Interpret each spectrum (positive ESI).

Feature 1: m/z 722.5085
722.505:100 [precursor]
720.978:14
720.415:16
719.392:17
706.489:12
705.487:20 [C37H69O12+]
423.196:11
380.162:9
379.153:33
365.138:10
291.232:22 [C19H31O2+ (piece *CCOCCOc1ccc(CCCCCCCCC)cc1)]
247.208:33 [C17H27O+ (piece *CCOc1ccc(CCCCCCCCC)cc1)]
221.138:15 [C10H21O5+ (piece *CCOCCOCCOCCOCCO)]
166.094:8
165.091:12 [C10H13O2+]
133.087:33 [C6H13O3+ (piece *CCOCCOCCO)]
121.063:15
89.061:49 [C4H9O2+ (piece *CCOCCO)]
-> [M+NH4]+ of C37H68O12, probably CCCCCCCCCc1ccc(OCCOCCOCCOCCOCCOCCOCCOCCOCCOCCOCCO)cc1. Class: Phenol ethers. Confidence 0.71. Elutes at 6.3 min.
Possible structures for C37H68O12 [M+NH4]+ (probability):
- CCCCCCCCCc1ccc(OCCOCCOCCOCCOCCOCCOCCOCCOCCOCCOCCO)cc1: 0.71
- CCCCCCC(C)(C)c1ccc(OCCOCCOCCOCCOCCOCCOCCOCCOCCOCCOCCO)cc1: 0.04
- not listed: 0.25

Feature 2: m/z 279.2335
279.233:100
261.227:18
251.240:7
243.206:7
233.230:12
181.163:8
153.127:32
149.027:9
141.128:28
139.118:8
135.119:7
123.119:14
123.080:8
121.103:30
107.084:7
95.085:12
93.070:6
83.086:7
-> Composition C18H31O2+; not identified further. This scan alone may not settle the call. Elutes at 6.3 min.

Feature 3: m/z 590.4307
590.430:100 [precursor]
575.408:8
574.407:25
573.399:51 [C31H57O9+]
292.235:12
291.233:24 [C19H31O2+]
248.209:6
247.208:27 [C17H27O+]
177.114:21
175.091:6
171.063:9
165.095:10
149.098:7 [C10H13O+]
133.085:29
131.074:8
89.059:22
87.043:7
85.104:7
-> C31H60NO9+; most likely C31H56O9 as [M+NH4]+. No structure assigned. Confidence 0.74. Elutes at 6.3 min.
Possible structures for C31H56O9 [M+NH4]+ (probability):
- CCCCCCCCCc1ccc(OCCOCCOCCOCCOCCOCCOCCOCCO)cc1: 0.20
- CCCCCCC(C)(C)c1ccc(OCCOCCOCCOCCOCCOCCOCCOCCO)cc1: 0.10
- not listed: 0.70

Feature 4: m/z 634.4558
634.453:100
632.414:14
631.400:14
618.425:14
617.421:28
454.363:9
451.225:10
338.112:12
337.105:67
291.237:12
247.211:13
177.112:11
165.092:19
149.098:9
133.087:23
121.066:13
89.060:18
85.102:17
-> Best ion formula, uncertain: C33H64NO10+. Elutes at 6.3 min.

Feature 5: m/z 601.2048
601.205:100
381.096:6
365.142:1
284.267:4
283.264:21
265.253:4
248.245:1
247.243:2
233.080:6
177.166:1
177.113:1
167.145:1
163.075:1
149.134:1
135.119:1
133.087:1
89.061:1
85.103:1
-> Best ion formula, uncertain: C32H34NaO10+. This scan alone may not settle the call. Elutes at 6.4 min.

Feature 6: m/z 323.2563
323.256:100
284.263:2
283.264:14 [C18H35O2+]
265.254:11 [C18H33O+]
247.244:5 [C18H31+]
199.171:1 [C12H23O2+]
185.152:1
177.166:2 [C13H21+]
171.140:2
167.146:2
163.150:2 [C12H19+]
157.122:2 [C9H17O2+]
149.133:2 [C11H17+]
139.113:3 [C9H15O+]
135.117:2 [C10H15+]
125.096:1
121.103:1 [C9H13+]
97.102:2 [C7H13+]
-> Best ion formula, uncertain: C18H36NaO3+. Confidence 0.85. Elutes at 6.4 min.

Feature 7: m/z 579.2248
577.422:12
577.351:5
576.417:39
575.413:5
415.251:2
399.142:2
341.103:5 [C19H17O6+]
337.102:2
221.121:12
194.091:2
193.087:25 [C11H13O3+]
165.090:2
164.080:10
163.076:100 [C10H11O2+]
150.064:7
149.061:74 [C9H9O2+]
133.087:4 [C6H13O3+]
105.035:15 [C7H5O+]
-> Best ion formula, uncertain: C32H35O10+. Class: Benzene and substituted derivatives. This scan alone may not settle the call. Confidence 0.74. Elutes at 6.4 min.

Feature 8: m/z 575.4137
575.415:100 [precursor]
573.398:15
572.475:1
399.139:1
365.142:2
337.105:2
261.105:1
221.121:1
193.085:4
165.093:1
163.077:18 [C10H11O2+]
150.060:1
149.061:23 [C9H9O2+]
133.085:1
121.066:1
105.035:4
89.062:2
85.105:1
-> C29H60NaO9+; most likely C29H60O9 as [M+Na]+. No structure assigned. Class: Organooxygen compounds. This ion alone may not settle the call. Confidence 0.80. Elutes at 6.4 min.

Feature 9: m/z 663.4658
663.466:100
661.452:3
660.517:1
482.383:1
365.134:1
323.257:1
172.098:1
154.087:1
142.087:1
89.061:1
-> Best ion formula, uncertain: C33H68NaO11+. This ion alone may not settle the call. Elutes at 6.4 min.

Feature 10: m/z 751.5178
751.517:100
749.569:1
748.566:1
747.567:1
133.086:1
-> Composition C37H76NaO13+; not identified further. This ion alone may not settle the call. Elutes at 6.5 min.

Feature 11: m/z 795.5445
795.545:100 [precursor]
793.596:1
792.595:2
791.595:4
502.262:2
501.260:14 [C21H41O13+]
445.198:1
133.088:1 [C6H13O3+]
89.062:1
-> Best ion formula, uncertain: C39H80NaO14+. This ion alone may not settle the call. Confidence 0.69. Elutes at 6.6 min.

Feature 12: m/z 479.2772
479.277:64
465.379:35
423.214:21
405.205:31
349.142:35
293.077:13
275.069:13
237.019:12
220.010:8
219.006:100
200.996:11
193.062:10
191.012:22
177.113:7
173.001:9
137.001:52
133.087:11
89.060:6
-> Neutral losses: C4H8 to 423.214. By mass alone: 89.060 C4H9O2+. Elutes at 6.6 min.

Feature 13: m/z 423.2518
423.253:25 [precursor]
421.356:3
368.193:4
367.190:25 [C16H32O7P+]
349.180:12 [C16H30O6P+]
311.126:17 [C12H24O7P+]
293.117:22 [C12H22O6P+]
255.063:4
239.150:5
237.053:33 [C8H14O6P+]
199.001:20 [C4H8O7P+]
181.994:4
180.991:100 [C4H6O6P+]
162.980:21 [C4H4O5P+]
152.996:25 [C3H6O5P+]
134.985:15 [C3H4O4P+]
133.087:4 [C6H13O3+]
89.061:3
-> [M+H]+ of C20H39O7P, probably dibutyl 2-dibutoxyphosphorylbutanedioate, CCCCOC(=O)CC(C(=O)OCCCC)P(=O)(OCCCC)OCCCC. Confidence 0.76. Elutes at 6.6 min.
Possible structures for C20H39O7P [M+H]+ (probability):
- dibutyl 2-dibutoxyphosphorylbutanedioate, CCCCOC(=O)CC(C(=O)OCCCC)P(=O)(OCCCC)OCCCC: 0.76
- not listed: 0.24

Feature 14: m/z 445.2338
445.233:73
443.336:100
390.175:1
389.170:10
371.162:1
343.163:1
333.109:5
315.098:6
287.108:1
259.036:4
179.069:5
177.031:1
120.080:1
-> Best ion formula, uncertain: C20H39NaO7P+. Elutes at 6.6 min.

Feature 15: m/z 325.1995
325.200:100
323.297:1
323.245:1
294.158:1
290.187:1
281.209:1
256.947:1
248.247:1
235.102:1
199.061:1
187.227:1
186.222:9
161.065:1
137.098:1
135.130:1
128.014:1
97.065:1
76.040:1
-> Composition C16H30NaO5+; not identified further. This ion alone may not settle the call. Elutes at 6.6 min.

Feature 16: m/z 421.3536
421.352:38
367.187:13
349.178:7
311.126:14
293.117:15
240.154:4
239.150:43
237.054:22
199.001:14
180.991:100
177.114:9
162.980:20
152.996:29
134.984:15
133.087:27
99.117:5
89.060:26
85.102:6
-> C23H49O6+; most likely C23H48O6 as [M+H]+. No structure assigned. Some main peaks are unassigned, so the spectrum may be mixed. Elutes at 6.7 min.

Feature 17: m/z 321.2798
321.280:100 [precursor]
303.269:4 [C21H35O+]
149.133:3 [C11H17+]
135.118:3 [C10H15+]
133.102:4 [C10H13+]
131.085:3 [C10H11+]
123.120:3
121.102:5 [C9H13+]
113.062:9
109.102:4 [C8H13+]
95.086:10 [C7H11+]
93.071:4 [C7H9+]
91.054:3 [C7H7+]
87.045:10 [C4H7O2+]
83.087:5 [C6H11+]
81.072:13
81.034:3 [C5H5O+]
79.055:4 [C6H7+]
-> Composition C21H37O2+; not identified further. Confidence 1.00. Elutes at 6.7 min.

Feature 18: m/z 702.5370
702.537:100 [precursor]
700.441:3
699.428:5
687.515:2
686.518:7
685.514:15 [C35H73O12+]
503.305:4 [C22H47O12+]
365.137:2
361.271:5
271.266:2 [C17H35O2+]
183.213:5
177.114:14 [C8H17O4+]
133.087:22 [C6H13O3+]
127.150:3 [C9H19+]
117.094:3
103.042:2
89.060:25 [C4H9O2+]
87.046:3
-> Tentatively CCCCCCCCCCCCCOCCOCCOCCOCCOCCOCCOCCOCCOCCOCCOCCO or a related isomer (C35H72O12, [M+NH4]+). Class: Organooxygen compounds. Confidence 0.51. Elutes at 6.7 min.
Possible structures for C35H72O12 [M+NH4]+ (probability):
- CCCCCCCCCCCCCOCCOCCOCCOCCOCCOCCOCCOCCOCCOCCOCCO: 0.41
- CC(C)CCCCCCCCCCOCCOCCOCCOCCOCCOCCOCCOCCOCCOCCOCCO: 0.07
- not listed: 0.52

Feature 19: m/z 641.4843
641.483:100 [precursor]
460.283:11
459.282:28 [C20H43O11+]
316.297:4
315.292:8 [C19H39O3+]
271.263:23 [C17H35O2+]
265.164:11 [C12H25O6+]
227.236:6
221.136:8
183.211:13 [C13H27+]
178.112:4
177.113:35 [C8H17O4+]
149.062:12
133.087:68 [C6H13O3+]
117.092:6 [C6H13O2+]
99.119:5
89.060:49 [C4H9O2+]
85.103:9 [C6H13+]
-> Tentatively C13-Alcohol-10-ethoxylate, CCCCCCCCCCCCCOCCOCCOCCOCCOCCOCCOCCOCCOCCOCCO or a related isomer (C33H68O11, [M+H]+). Class: Organooxygen compounds. Confidence 0.50. Elutes at 6.7 min.
Possible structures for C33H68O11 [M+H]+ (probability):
- C13-Alcohol-10-ethoxylate, CCCCCCCCCCCCCOCCOCCOCCOCCOCCOCCOCCOCCOCCOCCO: 0.34
- CC(C)CCCCCCCCCCOCCOCCOCCOCCOCCOCCOCCOCCOCCOCCO: 0.03
- not listed: 0.63

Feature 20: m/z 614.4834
614.484:100 [precursor]
599.463:3
598.461:9
597.458:28 [C31H65O10+]
509.402:1
415.257:4 [C18H39O10+]
315.286:1
271.266:2 [C17H35O2+]
265.163:1
221.139:3 [C10H21O5+]
183.213:2 [C13H27+]
177.113:6 [C8H17O4+]
134.090:1
133.087:13 [C6H13O3+]
117.093:1 [C6H13O2+]
113.135:1
89.061:13 [C4H9O2+]
85.102:2 [C6H13+]
-> Tentatively CCCCCCCCCCCCCOCCOCCOCCOCCOCCOCCOCCOCCOCCO or a related isomer (C31H64O10, [M+NH4]+). Class: Organooxygen compounds. Confidence 0.51. Elutes at 6.8 min.
Possible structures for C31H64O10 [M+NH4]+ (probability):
- CCCCCCCCCCCCCOCCOCCOCCOCCOCCOCCOCCOCCOCCO: 0.37
- CC(C)CCCCCCCCCCOCCOCCOCCOCCOCCOCCOCCOCCOCCO: 0.06
- CCCCCCCCCCC(C)COCCOCCOCCOCCOCCOCCOCCOCCOCCO: 0.04
- not listed: 0.53

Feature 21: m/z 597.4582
597.457:100 [precursor]
595.252:94
473.211:8
416.260:12
415.254:48 [C18H39O10+]
375.142:10
371.226:11
315.290:20 [C19H39O3+]
271.261:28
227.236:10
221.139:16 [C10H21O5+]
183.211:20 [C13H27+]
177.112:40 [C8H17O4+]
134.092:7
133.086:68 [C6H13O3+]
131.072:7 [C6H11O3+]
89.061:88 [C4H9O2+]
85.102:12 [C6H13+]
-> C31H65O10+; most likely C31H64O10 as [M+H]+. No structure assigned. Class: Organooxygen compounds. Confidence 0.77. Elutes at 6.8 min.
Possible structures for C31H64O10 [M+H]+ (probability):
- CCCCCCCCCCCCCOCCOCCOCCOCCOCCOCCOCCOCCOCCO: 0.34
- CCCCCCCCCCC(C)COCCOCCOCCOCCOCCOCCOCCOCCOCCO: 0.04
- CC(C)CCCCCCCCCCOCCOCCOCCOCCOCCOCCOCCOCCOCCO: 0.04
- CCCCCCCC(CCCCC)OCCOCCOCCOCCOCCOCCOCCOCCOCCO: 0.03
- not listed: 0.55

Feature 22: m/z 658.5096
658.511:100 [precursor]
656.397:2
655.482:2
643.490:4
642.490:7
641.481:22
459.280:3 [C20H43O11+]
271.267:2
191.096:1
183.213:5 [C13H27+]
178.116:2
177.111:9
133.087:25 [C6H13O3+]
99.116:1
90.065:3
89.061:22 [C4H9O2+]
87.046:2
85.103:2
-> Tentatively C13-Alcohol-10-ethoxylate, CCCCCCCCCCCCCOCCOCCOCCOCCOCCOCCOCCOCCOCCOCCO or a related isomer (C33H68O11, [M+NH4]+). This scan alone may not settle the call. Confidence 0.51. Elutes at 6.8 min.
Possible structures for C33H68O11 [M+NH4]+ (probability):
- C13-Alcohol-10-ethoxylate, CCCCCCCCCCCCCOCCOCCOCCOCCOCCOCCOCCOCCOCCOCCO: 0.31
- not listed: 0.69

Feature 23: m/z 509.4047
509.404:85 [precursor]
328.207:18
327.204:100 [C14H31O8+]
315.292:10 [C19H39O3+]
283.175:6 [C12H27O7+]
271.266:17 [C17H35O2+]
239.147:9
221.139:15
183.212:11 [C13H27+]
177.113:54
134.092:16
133.086:92
127.148:10 [C9H19+]
117.093:12
113.133:11 [C8H17+]
89.060:88
87.044:6 [C4H7O2+]
85.103:8 [C6H13+]
-> C27H57O8+; most likely C27H56O8 as [M+H]+. No structure assigned. Confidence 0.88. Elutes at 6.8 min.
Possible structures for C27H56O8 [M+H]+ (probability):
- CCCCCCCCCCCCCOCCOCCOCCOCCOCCOCCOCCO: 0.27
- CC(C)CCCCCCCCCCOCCOCCOCCOCCOCCOCCOCCO: 0.11
- not listed: 0.62

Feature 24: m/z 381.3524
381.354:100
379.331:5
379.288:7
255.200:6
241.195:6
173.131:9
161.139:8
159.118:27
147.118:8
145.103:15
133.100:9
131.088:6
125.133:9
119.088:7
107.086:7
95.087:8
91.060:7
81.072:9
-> Best ion formula, uncertain: C28H45+. Elutes at 6.8 min.

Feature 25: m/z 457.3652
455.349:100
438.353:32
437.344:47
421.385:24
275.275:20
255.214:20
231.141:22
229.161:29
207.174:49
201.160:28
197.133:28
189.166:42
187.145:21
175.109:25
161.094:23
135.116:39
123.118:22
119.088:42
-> Best ion formula, uncertain: C30H49O3+. This scan alone may not settle the call. Elutes at 6.8 min.

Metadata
Acquired on: maXis
Run type: blank
Title: Danone fermentation study
